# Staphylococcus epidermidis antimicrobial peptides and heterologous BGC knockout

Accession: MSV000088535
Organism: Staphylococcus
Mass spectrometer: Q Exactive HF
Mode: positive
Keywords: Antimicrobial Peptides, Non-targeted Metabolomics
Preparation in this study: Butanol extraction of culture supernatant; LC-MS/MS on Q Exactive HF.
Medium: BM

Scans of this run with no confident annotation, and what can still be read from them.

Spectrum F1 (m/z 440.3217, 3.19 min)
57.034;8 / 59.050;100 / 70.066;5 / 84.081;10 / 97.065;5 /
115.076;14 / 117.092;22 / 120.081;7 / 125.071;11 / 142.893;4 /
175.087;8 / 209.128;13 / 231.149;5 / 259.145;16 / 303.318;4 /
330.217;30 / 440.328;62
By mass alone: 125.071 C6H9N2O+, 120.081 C8H10N+, 117.092 C6H13O2+, 115.076 C6H11O2+, 84.081 C5H10N+, 57.034 C3H5O+. No formula scored well. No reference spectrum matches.

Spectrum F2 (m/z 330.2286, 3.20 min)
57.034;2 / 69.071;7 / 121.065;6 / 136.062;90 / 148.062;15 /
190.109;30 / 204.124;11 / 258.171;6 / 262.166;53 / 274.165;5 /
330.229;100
Neutral losses: C5H8 to 262.166. By mass alone: 148.062 C6H6N5+, 136.062 C5H6N5+, 121.065 C8H9O+, 69.071 C5H9+. Tentative formulas, best first: C18H28N5O+ 0.34. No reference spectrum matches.

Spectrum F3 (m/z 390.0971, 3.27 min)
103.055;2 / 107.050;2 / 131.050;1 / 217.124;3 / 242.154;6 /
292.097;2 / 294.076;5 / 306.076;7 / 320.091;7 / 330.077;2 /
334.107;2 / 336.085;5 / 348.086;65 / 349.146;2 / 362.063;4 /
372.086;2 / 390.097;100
Tentative composition C22H16NO6+.

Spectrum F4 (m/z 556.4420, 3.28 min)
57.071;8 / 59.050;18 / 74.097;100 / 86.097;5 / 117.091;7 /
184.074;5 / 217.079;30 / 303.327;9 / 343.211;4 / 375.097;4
By mass alone: 117.091 C6H13O2+, 74.097 C4H12N+, 57.071 C4H9+. No formula scored well. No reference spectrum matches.

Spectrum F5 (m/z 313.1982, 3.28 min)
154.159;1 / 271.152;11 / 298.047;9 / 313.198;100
Tentative composition C15H30NaO5+. Confidence 0.54.
Peaks: 271.152: C12H24NaO5+ loss of C3H6 | 313.198: precursor

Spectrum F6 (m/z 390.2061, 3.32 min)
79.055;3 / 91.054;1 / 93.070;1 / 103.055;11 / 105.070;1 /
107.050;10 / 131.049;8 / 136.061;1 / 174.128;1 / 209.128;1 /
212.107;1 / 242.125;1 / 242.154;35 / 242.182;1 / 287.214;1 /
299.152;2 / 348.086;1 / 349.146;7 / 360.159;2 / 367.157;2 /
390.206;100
Tentative composition C25H28NO3+. Confidence 0.75.
Peaks: 79.055: C6H7+ | 103.055: C8H7+ | 105.070: C8H9+ | 107.050: C7H7O+ | 131.049: C9H7O+ | 242.154: C16H20NO+ | 390.206: precursor

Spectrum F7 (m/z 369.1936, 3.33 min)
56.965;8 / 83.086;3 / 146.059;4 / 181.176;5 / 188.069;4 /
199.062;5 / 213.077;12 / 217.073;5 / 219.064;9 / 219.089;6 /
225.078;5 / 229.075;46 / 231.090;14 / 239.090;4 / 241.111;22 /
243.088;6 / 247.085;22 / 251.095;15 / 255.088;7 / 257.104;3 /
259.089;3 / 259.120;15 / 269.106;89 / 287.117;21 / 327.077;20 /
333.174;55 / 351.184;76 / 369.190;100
Neutral losses: H2O to 351.184, 2 H2O to 333.174. Tentative formulas, best first: C19H30ClN2O3+ 0.24; C18H30N2O4P+ 0.20; C16H33O7S+ 0.11. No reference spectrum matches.

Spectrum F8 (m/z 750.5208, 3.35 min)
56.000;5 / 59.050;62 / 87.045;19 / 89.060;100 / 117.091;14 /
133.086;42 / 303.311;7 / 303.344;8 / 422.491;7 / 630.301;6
By mass alone: 133.086 C6H13O3+, 117.091 C6H13O2+, 89.060 C4H9O2+, 87.045 C4H7O2+, 59.050 C3H7O+. No formula scored well. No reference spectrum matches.

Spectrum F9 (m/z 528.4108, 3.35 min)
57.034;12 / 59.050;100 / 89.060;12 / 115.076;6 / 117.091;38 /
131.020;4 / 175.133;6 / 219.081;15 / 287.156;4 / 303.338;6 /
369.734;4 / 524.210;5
Tentative composition C26H58NO9+. Confidence 0.57.
Peaks: 57.034: C3H5O+ | 59.050: C3H7O+ | 89.060: C4H9O2+ | 115.076: C6H11O2+ | 117.091: C6H13O2+ | 175.133: C9H19O3+

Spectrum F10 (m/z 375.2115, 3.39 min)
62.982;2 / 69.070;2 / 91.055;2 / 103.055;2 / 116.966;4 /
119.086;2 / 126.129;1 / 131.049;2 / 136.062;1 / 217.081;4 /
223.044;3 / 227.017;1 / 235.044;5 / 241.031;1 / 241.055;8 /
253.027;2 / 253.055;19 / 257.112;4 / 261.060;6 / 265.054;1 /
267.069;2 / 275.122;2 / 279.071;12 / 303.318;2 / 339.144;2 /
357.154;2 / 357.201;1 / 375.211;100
By mass alone: 136.062 C5H6N5+, 119.086 C9H11+, 103.055 C8H7+, 91.055 C7H7+, 69.070 C5H9+. No formula scored well. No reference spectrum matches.

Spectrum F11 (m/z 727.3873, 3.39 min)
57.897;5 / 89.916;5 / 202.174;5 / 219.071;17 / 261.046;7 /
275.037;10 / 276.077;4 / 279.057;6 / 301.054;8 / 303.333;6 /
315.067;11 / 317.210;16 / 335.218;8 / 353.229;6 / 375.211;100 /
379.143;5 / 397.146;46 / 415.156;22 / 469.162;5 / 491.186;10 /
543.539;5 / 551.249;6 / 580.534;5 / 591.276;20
No formula scored well. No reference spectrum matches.

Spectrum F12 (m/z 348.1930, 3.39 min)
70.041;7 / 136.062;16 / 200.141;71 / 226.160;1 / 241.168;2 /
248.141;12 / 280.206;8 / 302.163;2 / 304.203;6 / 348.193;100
Tentative composition C21H27NNaO2+. Confidence 0.54.
Peaks: 200.141: C12H19NNa+ | 248.141: C16H19NNa+ | 280.206: C20H26N+ loss of CHNaO2 | 348.193: precursor
Structure candidates for C21H27NO2 [M+Na]+, most likely first: 2-[2-(4-tert-butylphenyl)ethylamino]-3-phenylpropanoic acid, CC(C)(C)c1ccc(CCNC(Cc2ccccc2)C(=O)O)cc1: 15% | CC(C)c1ccc(CCCNC(Cc2ccccc2)C(=O)O)cc1 (in silico): 5% | none of these: 80%

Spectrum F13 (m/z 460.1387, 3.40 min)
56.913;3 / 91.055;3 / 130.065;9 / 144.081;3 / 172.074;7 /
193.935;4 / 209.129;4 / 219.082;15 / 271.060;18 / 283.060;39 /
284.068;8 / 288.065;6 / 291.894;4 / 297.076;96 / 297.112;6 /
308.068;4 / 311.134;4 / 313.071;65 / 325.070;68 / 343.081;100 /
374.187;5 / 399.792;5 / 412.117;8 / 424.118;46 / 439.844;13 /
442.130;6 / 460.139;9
Neutral losses: 2 H2O to 424.118. By mass alone: 130.065 C9H8N+. No formula scored well. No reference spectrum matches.

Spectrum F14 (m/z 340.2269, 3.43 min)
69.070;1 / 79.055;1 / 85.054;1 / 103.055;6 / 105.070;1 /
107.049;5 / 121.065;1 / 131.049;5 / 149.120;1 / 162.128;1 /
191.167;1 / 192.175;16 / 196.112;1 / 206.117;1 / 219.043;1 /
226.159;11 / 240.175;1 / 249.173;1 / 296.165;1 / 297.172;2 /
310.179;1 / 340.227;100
Tentative composition C22H30NO2+. Confidence 0.85.
Peaks: 79.055: C6H7+ | 103.055: C8H7+ | 105.070: C8H9+ | 107.049: C7H7O+ | 131.049: C9H7O+ | 162.128: C11H16N+ | 192.175: C13H22N+ | 196.112: C14H14N+ | 226.159: C16H20N+ | 340.227: precursor

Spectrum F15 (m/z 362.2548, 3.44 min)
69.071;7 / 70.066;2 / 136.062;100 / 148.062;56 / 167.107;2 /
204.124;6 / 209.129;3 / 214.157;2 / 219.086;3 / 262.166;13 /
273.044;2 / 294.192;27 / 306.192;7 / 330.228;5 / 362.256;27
Neutral losses: C5H8 to 294.192. By mass alone: 148.062 C6H6N5+, 136.062 C5H6N5+, 69.071 C5H9+. No formula scored well. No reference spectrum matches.
